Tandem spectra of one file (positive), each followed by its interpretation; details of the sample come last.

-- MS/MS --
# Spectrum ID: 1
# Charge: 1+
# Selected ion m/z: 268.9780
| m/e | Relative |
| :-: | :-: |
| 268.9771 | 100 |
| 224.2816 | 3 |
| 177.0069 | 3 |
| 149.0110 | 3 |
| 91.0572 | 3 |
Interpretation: Reads as siloxane background ion. A better scan would help confirm this. Confidence 0.93. tR 141 s.

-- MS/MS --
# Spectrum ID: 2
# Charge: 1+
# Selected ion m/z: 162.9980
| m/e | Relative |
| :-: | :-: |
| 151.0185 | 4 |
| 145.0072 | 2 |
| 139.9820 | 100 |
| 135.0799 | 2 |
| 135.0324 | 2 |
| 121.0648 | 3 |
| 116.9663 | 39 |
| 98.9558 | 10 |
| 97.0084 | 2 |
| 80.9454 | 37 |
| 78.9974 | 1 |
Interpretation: Reads as inorganic or metal-containing ion. Confidence 0.80. tR 145 s.

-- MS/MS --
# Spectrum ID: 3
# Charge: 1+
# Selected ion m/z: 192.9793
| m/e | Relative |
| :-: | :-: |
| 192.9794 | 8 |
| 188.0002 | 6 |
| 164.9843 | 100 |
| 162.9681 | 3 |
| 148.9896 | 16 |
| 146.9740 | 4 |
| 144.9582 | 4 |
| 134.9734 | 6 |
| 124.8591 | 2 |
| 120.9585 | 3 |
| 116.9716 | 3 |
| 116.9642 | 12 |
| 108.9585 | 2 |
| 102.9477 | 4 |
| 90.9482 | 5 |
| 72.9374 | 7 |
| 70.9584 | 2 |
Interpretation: Reads as inorganic or metal-containing ion. Confidence 0.80. tR 137 s.

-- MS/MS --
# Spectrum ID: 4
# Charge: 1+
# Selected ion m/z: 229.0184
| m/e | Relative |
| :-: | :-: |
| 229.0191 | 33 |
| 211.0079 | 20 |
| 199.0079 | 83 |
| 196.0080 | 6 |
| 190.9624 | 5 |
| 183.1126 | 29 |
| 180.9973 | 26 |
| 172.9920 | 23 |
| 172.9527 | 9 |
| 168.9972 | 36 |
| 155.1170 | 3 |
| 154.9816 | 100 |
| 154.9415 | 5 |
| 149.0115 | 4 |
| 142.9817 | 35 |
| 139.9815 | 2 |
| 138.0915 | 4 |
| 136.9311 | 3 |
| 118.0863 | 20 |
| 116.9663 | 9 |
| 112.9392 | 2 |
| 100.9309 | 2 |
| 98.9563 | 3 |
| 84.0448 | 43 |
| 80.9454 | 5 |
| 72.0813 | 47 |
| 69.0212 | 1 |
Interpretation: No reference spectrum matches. Formula: undetermined. Precursor loses H2O to 211.0079, CH2O to 199.0079, C2H4O2 to 168.9972. tR 143 s.

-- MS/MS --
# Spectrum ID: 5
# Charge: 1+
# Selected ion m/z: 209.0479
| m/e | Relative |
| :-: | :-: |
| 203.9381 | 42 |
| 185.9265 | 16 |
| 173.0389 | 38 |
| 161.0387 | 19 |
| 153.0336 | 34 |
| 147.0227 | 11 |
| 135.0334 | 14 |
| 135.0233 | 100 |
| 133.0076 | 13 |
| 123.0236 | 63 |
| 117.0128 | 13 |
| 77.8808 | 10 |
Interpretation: Probably not a sample metabolite as such: calcium adduct ion, CaC9H13O3+. Confidence 0.57. tR 137 s.

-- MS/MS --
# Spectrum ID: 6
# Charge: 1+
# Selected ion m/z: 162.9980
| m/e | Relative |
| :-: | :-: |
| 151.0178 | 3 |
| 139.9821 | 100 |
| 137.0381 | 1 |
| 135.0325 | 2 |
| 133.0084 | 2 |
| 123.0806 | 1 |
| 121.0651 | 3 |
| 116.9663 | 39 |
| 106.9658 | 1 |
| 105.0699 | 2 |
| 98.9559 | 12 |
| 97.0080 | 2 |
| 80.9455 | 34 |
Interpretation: Reads as inorganic or metal-containing ion. Confidence 0.80. tR 151 s.

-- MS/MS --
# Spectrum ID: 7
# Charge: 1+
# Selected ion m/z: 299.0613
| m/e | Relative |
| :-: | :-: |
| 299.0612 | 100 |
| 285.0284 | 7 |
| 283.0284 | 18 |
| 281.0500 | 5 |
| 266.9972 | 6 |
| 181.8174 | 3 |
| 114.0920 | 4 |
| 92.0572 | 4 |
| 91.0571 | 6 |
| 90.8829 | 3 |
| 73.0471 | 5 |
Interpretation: Reads as metal adduct ion. Confidence 0.52. tR 139 s.

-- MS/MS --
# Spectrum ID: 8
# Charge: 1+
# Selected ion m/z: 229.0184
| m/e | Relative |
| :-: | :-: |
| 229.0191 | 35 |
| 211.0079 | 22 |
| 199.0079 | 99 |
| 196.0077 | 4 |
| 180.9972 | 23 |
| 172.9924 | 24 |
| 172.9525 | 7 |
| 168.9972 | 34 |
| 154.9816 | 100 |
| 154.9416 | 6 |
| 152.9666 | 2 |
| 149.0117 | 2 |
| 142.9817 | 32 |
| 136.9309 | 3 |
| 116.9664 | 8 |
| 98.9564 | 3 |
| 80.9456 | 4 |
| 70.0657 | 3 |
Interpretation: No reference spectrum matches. Formula: undetermined. Precursor loses H2O to 211.0079, CH2O to 199.0079, C2H4O2 to 168.9972. tR 153 s.

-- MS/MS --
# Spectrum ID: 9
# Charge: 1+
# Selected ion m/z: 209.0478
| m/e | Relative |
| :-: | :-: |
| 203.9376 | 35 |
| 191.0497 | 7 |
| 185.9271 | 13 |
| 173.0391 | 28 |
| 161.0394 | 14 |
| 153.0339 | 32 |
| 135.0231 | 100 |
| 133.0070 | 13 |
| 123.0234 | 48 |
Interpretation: Probably not a sample metabolite as such: calcium adduct ion, CaC9H13O3+. Confidence 0.57. tR 143 s.

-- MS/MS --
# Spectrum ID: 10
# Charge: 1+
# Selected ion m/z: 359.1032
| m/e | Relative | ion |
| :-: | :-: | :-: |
| 302.9855 | 4 |  |
| 261.1263 | 100 | C11H21N2O3S+ from *CC(C)(C)C(O)C(=O)NCCC(=O)NCCS |
| 243.1164 | 10 |  |
| 218.0191 | 13 |  |
| 184.0968 | 16 | C9H14NO3+ loss of C2H10NO4PS |
| 184.0759 | 3 |  |
| 183.2355 | 3 |  |
| 175.0536 | 10 | C6H11N2O2S+ from *C(=O)NCCC(=O)NCCS |
| 159.0582 | 18 | C6H11N2OS+ |
| 142.0861 | 14 | C7H12NO2+ |
| 132.0473 | 22 | C5H10NOS+ from *CCC(=O)NCCS |
| 130.0868 | 4 | C6H12NO2+ |
| 124.0759 | 5 | C7H10NO+ |
| 114.0378 | 5 | C5H8NS+ |
| 99.0556 | 10 | C4H7N2O+ |
| 88.0220 | 22 | C3H6NS+ |
| 72.0449 | 8 | C3H6NO+ |
Interpretation: [M+H]+ of C11H23N2O7PS, probably Phosphopantetheine, CC(C)(COP(=O)(O)O)C(O)C(=O)NCCC(=O)NCCS. Likely class: Organic phosphoric acids and derivatives. Confidence 0.79. tR 141 s.
Candidates for C11H23N2O7PS [M+H]+, with the chance of each: Phosphopantetheine, CC(C)(COP(=O)(O)O)C(O)C(=O)NCCC(=O)NCCS: 0.79; other: 0.21

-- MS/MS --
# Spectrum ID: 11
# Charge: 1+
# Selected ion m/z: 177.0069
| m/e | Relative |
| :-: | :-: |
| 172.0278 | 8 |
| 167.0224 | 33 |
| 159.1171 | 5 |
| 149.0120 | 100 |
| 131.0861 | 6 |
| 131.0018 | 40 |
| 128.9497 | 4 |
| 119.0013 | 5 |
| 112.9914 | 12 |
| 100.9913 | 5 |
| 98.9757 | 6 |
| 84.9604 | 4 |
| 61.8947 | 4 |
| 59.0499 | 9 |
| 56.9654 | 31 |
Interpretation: Probably not a sample metabolite as such: calcium adduct ion, CaC4H9O5+. Confidence 0.97. tR 146 s.

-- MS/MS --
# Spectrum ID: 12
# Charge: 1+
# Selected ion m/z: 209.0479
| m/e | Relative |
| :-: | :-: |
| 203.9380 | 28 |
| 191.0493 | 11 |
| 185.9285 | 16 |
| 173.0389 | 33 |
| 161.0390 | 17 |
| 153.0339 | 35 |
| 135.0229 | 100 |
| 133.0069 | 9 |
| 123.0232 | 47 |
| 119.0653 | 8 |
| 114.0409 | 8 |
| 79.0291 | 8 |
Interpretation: Probably not a sample metabolite as such: calcium adduct ion, CaC9H13O3+. Confidence 0.57. tR 149 s.

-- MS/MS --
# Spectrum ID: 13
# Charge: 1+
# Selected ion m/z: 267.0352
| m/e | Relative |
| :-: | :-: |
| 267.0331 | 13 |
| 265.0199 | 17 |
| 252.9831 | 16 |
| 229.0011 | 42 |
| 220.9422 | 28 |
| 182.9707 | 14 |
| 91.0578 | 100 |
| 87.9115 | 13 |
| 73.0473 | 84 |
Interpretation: Reads as metal adduct ion. A better scan would help confirm this. Confidence 0.86. tR 153 s.

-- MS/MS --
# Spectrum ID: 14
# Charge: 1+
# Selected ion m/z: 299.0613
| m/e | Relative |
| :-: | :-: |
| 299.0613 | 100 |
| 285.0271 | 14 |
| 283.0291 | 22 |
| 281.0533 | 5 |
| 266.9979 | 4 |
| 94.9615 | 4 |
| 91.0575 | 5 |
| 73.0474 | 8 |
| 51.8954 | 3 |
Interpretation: Reads as metal adduct ion. Confidence 0.52. tR 144 s.

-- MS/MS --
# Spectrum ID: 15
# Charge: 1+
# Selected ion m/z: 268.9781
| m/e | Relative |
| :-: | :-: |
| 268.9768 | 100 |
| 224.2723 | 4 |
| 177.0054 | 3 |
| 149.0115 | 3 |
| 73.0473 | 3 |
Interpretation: Reads as siloxane background ion. A better scan would help confirm this. Confidence 0.93. tR 147 s.

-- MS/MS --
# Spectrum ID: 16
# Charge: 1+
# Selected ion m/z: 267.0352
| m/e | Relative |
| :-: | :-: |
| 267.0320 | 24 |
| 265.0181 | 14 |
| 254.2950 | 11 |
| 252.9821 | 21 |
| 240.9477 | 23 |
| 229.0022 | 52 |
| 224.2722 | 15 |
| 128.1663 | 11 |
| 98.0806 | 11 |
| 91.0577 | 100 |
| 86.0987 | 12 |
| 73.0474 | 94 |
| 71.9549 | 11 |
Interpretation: Reads as metal adduct ion. A better scan would help confirm this. Confidence 0.86. tR 147 s.

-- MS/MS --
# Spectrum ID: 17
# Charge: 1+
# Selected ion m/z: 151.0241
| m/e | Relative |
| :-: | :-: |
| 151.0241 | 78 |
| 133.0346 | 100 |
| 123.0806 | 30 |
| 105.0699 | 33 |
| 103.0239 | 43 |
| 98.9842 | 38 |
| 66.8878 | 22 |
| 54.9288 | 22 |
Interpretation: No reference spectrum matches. Formula: undetermined. tR 136 s.

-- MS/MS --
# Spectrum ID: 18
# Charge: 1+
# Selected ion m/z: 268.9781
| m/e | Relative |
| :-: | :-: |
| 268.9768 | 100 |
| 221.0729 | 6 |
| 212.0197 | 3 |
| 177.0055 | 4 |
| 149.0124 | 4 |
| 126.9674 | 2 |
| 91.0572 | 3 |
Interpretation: Reads as siloxane background ion. A better scan would help confirm this. Confidence 0.93. tR 153 s.

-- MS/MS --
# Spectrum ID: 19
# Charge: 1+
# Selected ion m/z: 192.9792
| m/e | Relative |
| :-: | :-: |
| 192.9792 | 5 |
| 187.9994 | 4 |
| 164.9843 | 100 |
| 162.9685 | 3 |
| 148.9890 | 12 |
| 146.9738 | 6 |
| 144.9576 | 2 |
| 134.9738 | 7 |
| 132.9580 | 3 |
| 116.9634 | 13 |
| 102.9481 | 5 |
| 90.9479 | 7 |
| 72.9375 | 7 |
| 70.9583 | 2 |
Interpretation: Reads as inorganic or metal-containing ion. Confidence 0.80. tR 143 s.

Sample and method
Source: Escherichia coli
Mass spectrometer: Q Exactive HF
Preparation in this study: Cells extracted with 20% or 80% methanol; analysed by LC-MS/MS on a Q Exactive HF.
Extract: 20% methanol
Strain: BW25113
Genotype: wild type
Project: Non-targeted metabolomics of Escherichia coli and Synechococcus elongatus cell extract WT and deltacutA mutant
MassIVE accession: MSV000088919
